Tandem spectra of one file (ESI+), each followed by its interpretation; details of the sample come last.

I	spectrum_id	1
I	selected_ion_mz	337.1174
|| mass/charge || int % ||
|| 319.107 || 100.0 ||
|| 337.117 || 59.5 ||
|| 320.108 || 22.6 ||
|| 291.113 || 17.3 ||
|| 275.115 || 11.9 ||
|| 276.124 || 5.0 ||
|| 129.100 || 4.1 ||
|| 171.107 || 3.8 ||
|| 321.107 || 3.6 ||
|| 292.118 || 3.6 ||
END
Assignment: C19H17N2O4+; most likely C19H16N2O4 as [M+H]+. No structure assigned. Estimated probability 0.73. Retention 2.6 min.

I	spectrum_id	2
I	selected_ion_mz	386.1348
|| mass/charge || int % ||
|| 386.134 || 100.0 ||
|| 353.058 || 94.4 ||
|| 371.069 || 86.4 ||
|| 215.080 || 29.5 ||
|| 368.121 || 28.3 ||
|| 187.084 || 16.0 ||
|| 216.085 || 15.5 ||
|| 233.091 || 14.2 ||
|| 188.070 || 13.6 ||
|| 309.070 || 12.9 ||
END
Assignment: Tentative composition C19H20N3O6+. Retention 2.6 min.

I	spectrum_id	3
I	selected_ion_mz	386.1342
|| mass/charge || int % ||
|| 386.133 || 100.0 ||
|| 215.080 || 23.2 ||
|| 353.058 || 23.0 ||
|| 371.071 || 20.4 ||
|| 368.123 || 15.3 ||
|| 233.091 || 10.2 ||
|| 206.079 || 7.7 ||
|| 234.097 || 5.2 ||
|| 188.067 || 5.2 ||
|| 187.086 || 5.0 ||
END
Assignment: Tentative composition C19H20N3O6+. Estimated probability 0.70. Retention 2.6 min.

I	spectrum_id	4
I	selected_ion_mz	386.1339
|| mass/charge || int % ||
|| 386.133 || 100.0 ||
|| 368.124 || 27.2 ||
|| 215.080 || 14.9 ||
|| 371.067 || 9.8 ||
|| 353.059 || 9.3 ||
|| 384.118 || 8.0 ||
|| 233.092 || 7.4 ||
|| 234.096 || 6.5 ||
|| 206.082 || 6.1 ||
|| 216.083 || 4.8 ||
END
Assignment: Tentative composition C19H20N3O6+. Estimated probability 0.59. Retention 2.7 min.
Ranked candidates for C19H19N3O6 [M+H]+: O=C(Nc1ccc(O)c(C(=O)O)c1)c1ccc(N2CCCCC2)c([N+](=O)[O-])c1 (0.12); O=C(Nc1ccc(C(=O)O)c(O)c1)c1ccc(N2CCCCC2)c([N+](=O)[O-])c1 (0.05); not listed (0.83)

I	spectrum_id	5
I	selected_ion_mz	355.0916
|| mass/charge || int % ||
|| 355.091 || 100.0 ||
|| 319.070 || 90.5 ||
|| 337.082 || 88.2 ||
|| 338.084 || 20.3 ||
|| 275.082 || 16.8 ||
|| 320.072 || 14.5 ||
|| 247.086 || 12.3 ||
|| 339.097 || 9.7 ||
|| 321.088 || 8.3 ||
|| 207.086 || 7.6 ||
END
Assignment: C18H15N2O6+; most likely C18H14N2O6 as [M+H]+. No structure assigned. Estimated probability 0.77. Retention 2.7 min.
Ranked candidates for C18H14N2O6 [M+H]+: pyrazolofluostatin B, CC1(O)c2[nH]nc3c(O)c4c(c(c23)C(O)C1O)C(=O)c1cccc(O)c1-4 (0.17); not listed (0.83)

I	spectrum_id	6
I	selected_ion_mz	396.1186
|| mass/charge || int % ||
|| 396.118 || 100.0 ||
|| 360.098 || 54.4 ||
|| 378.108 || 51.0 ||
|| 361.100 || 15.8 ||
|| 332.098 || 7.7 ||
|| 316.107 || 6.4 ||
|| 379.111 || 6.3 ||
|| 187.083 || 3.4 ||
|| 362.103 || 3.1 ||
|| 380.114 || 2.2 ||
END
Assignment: Tentative composition C20H18N3O6+. Another ion of the same compound would help confirm this. Estimated probability 0.77. Retention 2.7 min.

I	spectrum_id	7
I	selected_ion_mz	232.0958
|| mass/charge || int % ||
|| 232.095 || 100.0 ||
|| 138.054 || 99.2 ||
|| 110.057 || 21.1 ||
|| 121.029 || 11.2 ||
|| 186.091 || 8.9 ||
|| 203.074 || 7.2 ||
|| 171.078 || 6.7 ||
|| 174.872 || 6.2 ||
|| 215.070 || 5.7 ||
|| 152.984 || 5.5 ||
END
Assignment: C13H14NO3+; most likely C13H13NO3 as [M+H]+. No structure assigned. This scan alone may not settle the call. Estimated probability 0.73. Retention 2.7 min.
Ranked candidates for C13H13NO3 [M+H]+: O=C1NCCC=C1CC(=O)c1ccc(O)cc1 (0.06); O=C1OC(c2ccc(O)cc2)C2=C1NCCC2 (0.05); 1-hydroxy-6-[(2-hydroxyphenyl)methyl]-4-methylpyridin-2-one, Cc1cc(Cc2ccccc2O)n(O)c(=O)c1 (0.03); not listed (0.86)

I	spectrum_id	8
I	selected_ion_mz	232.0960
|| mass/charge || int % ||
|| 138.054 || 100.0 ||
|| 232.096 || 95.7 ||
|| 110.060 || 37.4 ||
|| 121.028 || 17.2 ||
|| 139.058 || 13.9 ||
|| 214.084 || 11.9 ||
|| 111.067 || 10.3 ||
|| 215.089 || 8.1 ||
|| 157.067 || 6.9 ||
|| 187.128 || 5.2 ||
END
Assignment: C13H14NO3+; most likely C13H13NO3 as [M+H]+. No structure assigned. Estimated probability 0.78. Retention 2.7 min.
Ranked candidates for C13H13NO3 [M+H]+: O=C1NCCC=C1CC(=O)c1ccc(O)cc1 (0.08); O=C1OC(c2ccc(O)cc2)C2=C1NCCC2 (0.06); 1-hydroxy-6-[(2-hydroxyphenyl)methyl]-4-methylpyridin-2-one, Cc1cc(Cc2ccccc2O)n(O)c(=O)c1 (0.04); not listed (0.82)

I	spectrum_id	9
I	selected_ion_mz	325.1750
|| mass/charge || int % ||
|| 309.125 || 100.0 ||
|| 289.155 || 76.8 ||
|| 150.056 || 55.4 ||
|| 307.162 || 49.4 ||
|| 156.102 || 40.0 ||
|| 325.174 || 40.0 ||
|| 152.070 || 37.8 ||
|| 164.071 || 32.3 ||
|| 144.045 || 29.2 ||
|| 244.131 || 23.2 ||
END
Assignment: Tentative composition C16H25N2O5+. This scan alone may not settle the call. Retention 2.7 min.

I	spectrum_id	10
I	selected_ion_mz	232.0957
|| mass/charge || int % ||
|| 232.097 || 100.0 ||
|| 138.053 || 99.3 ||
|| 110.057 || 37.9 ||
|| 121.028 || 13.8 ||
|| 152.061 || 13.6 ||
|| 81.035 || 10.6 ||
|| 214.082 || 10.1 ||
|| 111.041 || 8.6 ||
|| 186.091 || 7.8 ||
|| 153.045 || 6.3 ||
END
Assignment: Tentative composition C13H14NO3+. This scan alone may not settle the call. Some main peaks are unassigned, so the spectrum may be mixed. Retention 2.7 min.

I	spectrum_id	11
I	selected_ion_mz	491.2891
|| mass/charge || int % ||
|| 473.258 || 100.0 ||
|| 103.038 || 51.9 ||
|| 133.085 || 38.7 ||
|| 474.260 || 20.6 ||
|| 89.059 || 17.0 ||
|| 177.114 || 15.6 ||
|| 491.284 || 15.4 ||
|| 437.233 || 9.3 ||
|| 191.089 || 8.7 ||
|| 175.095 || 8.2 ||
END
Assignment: Tentative composition C28H44O5P+. This spectrum alone may not be enough to confirm it. Retention 2.7 min.

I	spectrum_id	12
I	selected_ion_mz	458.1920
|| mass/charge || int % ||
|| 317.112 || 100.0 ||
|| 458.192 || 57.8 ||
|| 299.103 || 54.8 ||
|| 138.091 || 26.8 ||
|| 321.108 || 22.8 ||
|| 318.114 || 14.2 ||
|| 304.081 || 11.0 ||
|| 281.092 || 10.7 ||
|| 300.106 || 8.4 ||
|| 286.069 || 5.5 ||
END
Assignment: Tentative composition C23H28N3O7+. Estimated probability 0.82. Retention 2.7 min.

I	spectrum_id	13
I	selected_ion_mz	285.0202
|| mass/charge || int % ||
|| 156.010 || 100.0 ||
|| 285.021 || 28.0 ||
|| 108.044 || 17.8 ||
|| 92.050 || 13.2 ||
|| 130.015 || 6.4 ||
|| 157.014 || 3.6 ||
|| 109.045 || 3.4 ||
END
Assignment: [M+H]+ of C10H9ClN4O2S, probably Sulfachloropyridazine, Nc1ccc(S(=O)(=O)Nc2ccc(Cl)nn2)cc1. Likely class: Benzene and substituted derivatives. Estimated probability 0.88. Retention 2.7 min.
Ranked candidates for C10H9ClN4O2S [M+H]+: Sulfachloropyridazine, Nc1ccc(S(=O)(=O)Nc2ccc(Cl)nn2)cc1 (0.88); Sulfaclozine, Nc1ccc(S(=O)(=O)Nc2cncc(Cl)n2)cc1 (0.04); not listed (0.08)

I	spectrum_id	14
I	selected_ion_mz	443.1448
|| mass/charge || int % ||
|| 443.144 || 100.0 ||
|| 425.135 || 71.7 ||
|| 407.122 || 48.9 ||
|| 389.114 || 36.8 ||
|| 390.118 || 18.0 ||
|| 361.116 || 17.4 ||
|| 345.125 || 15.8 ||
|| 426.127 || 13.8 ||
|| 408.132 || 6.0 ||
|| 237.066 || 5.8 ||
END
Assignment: Tentative composition C22H23N2O8+. Estimated probability 0.59. Retention 2.8 min.

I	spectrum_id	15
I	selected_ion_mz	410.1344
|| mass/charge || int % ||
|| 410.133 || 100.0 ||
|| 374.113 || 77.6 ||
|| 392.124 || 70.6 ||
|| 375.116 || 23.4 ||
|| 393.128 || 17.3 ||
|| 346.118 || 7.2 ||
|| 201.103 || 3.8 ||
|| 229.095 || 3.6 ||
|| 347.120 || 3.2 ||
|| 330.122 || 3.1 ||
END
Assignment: Tentative composition C21H20N3O6+. Estimated probability 0.60. Retention 2.8 min.

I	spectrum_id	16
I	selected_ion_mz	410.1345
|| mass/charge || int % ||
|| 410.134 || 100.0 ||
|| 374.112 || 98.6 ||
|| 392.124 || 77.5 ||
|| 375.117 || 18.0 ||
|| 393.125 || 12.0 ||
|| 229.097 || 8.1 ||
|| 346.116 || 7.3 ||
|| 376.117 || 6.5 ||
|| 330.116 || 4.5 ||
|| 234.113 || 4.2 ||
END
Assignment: Tentative composition C21H20N3O6+. Estimated probability 0.60. Retention 2.8 min.

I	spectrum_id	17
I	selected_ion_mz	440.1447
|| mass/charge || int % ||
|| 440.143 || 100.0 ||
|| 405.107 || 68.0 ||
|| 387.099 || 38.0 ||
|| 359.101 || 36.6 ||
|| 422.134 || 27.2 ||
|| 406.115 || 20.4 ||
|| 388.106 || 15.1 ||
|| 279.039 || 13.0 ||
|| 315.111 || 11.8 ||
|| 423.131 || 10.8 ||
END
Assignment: C22H22N3O7+; most likely C22H21N3O7 as [M+H]+. No structure assigned. Estimated probability 0.75. Retention 2.8 min.

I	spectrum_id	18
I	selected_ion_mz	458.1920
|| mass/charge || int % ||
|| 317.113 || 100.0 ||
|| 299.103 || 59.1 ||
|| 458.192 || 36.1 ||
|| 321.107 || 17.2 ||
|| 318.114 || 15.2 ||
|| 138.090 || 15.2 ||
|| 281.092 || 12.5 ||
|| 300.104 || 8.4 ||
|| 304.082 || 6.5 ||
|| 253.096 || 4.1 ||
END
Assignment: Tentative composition C23H28N3O7+. This scan alone may not settle the call. Estimated probability 0.81. Retention 2.8 min.

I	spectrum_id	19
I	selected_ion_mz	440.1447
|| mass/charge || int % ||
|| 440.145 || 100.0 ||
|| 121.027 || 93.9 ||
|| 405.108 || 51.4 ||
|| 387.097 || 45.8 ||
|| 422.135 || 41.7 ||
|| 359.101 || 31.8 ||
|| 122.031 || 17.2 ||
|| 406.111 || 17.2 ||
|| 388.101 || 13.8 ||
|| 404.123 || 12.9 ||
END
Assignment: C22H22N3O7+; most likely C22H21N3O7 as [M+H]+. No structure assigned. Estimated probability 0.73. Retention 2.8 min.

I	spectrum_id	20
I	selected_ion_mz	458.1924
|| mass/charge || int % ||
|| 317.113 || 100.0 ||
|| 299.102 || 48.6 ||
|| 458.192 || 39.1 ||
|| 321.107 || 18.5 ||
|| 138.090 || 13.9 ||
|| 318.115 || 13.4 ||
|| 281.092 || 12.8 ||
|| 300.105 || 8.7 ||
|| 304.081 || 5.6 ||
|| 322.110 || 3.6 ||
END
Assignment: Tentative composition C23H28N3O7+. Estimated probability 0.82. Retention 2.8 min.

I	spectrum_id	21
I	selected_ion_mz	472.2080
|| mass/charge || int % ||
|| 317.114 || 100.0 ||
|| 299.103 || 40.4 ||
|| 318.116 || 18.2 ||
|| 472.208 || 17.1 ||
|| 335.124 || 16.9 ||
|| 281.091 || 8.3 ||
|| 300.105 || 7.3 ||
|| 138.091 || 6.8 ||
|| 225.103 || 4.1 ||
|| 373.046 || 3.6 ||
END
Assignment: Tentative composition C24H30N3O7+. Estimated probability 0.51. Retention 2.8 min.

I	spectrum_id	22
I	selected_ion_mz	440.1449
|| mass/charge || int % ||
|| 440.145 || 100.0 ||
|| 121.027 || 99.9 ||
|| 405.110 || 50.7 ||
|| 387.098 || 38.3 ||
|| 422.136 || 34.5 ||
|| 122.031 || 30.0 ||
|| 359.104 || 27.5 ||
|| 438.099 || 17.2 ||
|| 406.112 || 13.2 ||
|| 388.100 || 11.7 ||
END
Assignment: C22H22N3O7+; most likely C22H21N3O7 as [M+H]+. No structure assigned. Estimated probability 0.71. Retention 2.8 min.

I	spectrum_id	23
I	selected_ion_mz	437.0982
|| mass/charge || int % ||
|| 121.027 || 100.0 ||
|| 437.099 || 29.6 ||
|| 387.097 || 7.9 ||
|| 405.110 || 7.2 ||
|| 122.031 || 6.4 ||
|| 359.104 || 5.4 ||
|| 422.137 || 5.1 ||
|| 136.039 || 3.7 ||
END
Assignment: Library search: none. Candidate ion formulas, none certain: C14H23N4O8P2+ (score 0.11, explains 89%). Retention 2.9 min.

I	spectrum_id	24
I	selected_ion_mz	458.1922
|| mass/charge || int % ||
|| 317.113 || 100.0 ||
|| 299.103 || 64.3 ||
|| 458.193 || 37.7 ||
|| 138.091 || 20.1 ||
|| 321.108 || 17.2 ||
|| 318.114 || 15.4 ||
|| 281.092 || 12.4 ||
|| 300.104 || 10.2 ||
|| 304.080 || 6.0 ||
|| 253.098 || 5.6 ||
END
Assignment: Tentative composition C23H28N3O7+. Estimated probability 0.82. Retention 2.9 min.

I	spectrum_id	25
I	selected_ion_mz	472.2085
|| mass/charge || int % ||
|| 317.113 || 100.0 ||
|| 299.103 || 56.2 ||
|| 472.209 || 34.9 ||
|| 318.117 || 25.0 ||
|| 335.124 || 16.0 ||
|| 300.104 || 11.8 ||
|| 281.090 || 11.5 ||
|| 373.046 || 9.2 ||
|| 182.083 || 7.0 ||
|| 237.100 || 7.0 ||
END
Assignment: Tentative composition C24H30N3O7+. Estimated probability 0.51. Retention 2.9 min.

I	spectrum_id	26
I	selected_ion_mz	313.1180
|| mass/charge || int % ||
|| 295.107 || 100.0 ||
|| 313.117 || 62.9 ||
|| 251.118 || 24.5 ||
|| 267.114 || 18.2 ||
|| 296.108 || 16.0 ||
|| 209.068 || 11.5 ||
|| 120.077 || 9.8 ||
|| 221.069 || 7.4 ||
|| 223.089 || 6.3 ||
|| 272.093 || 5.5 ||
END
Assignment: C17H17N2O4+; most likely C17H16N2O4 as [M+H]+. No structure assigned. Estimated probability 0.83. Retention 2.9 min.

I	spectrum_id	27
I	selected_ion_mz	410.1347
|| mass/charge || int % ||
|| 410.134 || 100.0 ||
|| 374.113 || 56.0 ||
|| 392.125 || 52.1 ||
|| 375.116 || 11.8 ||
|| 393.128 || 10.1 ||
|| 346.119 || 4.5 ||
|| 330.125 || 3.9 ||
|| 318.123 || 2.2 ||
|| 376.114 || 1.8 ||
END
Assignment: Tentative composition C21H20N3O6+. Estimated probability 0.60. Retention 2.9 min.

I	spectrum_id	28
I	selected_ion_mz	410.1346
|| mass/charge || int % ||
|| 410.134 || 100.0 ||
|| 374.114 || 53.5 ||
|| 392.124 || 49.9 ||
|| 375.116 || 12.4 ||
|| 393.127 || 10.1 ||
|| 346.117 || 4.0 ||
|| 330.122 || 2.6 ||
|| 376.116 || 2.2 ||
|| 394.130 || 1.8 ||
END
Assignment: Tentative composition C21H20N3O6+. Estimated probability 0.60. Retention 2.9 min.

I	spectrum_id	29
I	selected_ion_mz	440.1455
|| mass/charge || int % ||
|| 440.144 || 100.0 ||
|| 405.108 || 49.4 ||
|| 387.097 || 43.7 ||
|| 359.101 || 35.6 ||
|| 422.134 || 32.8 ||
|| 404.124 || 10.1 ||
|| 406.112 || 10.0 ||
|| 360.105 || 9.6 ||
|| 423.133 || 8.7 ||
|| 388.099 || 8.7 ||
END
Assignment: C22H22N3O7+; most likely C22H21N3O7 as [M+H]+. No structure assigned. Estimated probability 0.77. Retention 2.9 min.

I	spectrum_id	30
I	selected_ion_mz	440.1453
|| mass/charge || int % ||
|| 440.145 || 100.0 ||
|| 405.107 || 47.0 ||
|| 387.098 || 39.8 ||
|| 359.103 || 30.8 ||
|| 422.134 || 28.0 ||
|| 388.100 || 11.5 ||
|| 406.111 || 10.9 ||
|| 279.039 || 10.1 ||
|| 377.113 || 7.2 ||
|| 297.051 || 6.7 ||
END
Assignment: C22H22N3O7+; most likely C22H21N3O7 as [M+H]+. No structure assigned. Estimated probability 0.77. Retention 2.9 min.

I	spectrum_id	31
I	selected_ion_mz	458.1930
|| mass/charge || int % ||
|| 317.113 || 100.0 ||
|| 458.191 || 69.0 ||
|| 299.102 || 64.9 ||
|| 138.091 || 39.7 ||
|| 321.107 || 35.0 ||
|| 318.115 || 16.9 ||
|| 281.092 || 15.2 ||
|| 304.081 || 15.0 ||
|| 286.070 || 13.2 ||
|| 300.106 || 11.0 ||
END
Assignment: Tentative composition C23H28N3O7+. Estimated probability 0.82. Retention 2.9 min.

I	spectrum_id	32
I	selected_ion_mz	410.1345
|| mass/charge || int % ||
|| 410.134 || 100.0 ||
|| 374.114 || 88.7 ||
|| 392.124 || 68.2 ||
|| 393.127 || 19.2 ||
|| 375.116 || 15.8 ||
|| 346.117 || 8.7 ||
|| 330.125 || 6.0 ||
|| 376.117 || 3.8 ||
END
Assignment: Tentative composition C21H20N3O6+. Estimated probability 0.60. Retention 2.9 min.

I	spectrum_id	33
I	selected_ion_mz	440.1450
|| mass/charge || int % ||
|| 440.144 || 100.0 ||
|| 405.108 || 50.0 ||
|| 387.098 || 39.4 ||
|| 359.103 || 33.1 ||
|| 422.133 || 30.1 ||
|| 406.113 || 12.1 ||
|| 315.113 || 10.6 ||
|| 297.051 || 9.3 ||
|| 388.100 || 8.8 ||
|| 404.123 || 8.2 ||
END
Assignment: C22H22N3O7+; most likely C22H21N3O7 as [M+H]+. No structure assigned. Estimated probability 0.77. Retention 2.9 min.

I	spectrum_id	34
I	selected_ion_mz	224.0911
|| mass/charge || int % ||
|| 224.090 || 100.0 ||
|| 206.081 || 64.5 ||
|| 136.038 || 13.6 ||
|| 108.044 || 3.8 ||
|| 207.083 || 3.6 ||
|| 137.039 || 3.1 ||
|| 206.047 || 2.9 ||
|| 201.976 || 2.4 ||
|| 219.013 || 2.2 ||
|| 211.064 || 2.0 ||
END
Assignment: C11H14NO4+; most likely C11H13NO4 as [M+H]+. No structure assigned. This scan alone may not settle the call. Estimated probability 0.85. Retention 2.9 min.
Ranked candidates for C11H13NO4 [M+H]+: 5-(butanoylamino)-2-hydroxybenzoic acid, CCCC(=O)Nc1ccc(O)c(C(=O)O)c1 (0.20); 2-hydroxy-5-(2-methylpropanoylamino)benzoic acid, CC(C)C(=O)Nc1ccc(O)c(C(=O)O)c1 (0.04); not listed (0.76)

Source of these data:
Source: Homo sapiens
MS platform: maXis
Study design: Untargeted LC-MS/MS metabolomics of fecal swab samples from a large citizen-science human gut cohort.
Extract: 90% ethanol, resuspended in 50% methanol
Clinical group: unhealthy (not otherwise specified)
Material: feces
Project: AmericanGut3K dataset
